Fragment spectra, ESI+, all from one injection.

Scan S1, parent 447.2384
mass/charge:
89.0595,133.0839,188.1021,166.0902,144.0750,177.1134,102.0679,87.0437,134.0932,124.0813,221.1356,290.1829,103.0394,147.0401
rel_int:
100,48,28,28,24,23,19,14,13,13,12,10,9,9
Tentative composition C25H35O7+. A better scan would help confirm this. Observed at 2.5 min.

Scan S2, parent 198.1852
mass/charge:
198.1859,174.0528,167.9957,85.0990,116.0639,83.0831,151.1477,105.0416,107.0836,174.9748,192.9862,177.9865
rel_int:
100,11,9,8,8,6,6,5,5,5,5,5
Tentative composition C12H24NO+. Observed at 3.2 min.

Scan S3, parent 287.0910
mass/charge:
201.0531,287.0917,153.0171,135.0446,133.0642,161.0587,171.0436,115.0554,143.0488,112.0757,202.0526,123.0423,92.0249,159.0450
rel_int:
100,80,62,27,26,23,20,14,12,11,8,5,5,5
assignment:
C12H9O3+,precursor,C7H5O4+,C8H7O2+,C9H9O+,C10H9O2+,C11H7O2+,-,C10H7O+,-,-,-,-,-
Ion C16H15O5+, likely [M+H]+ of C16H14O5; structure open. Estimated probability 0.85. Observed at 3.6 min.
Possible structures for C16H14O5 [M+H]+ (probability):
- isosakuranetin, COc1ccc(C2CC(=O)c3c(O)cc(O)cc3O2)cc1: 0.26
- Methyl-naringenin, CC1(c2ccc(O)cc2)CC(=O)c2c(O)cc(O)cc2O1: 0.05
- COc1cccc(C2CC(=O)c3c(O)cc(O)cc3O2)c1: 0.04
- other: 0.65

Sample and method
Organism or sample type: Homo sapiens
Mass spectrometer: maXis
Material: feces (swab extract)
Method: RP C18 LC-MS/MS positive, maXis qTOF
Extract: 90% ethanol
Project: AMG 500 antibiotics 09222016
Tags: Fecal, American Gut, antibiotic
Accession: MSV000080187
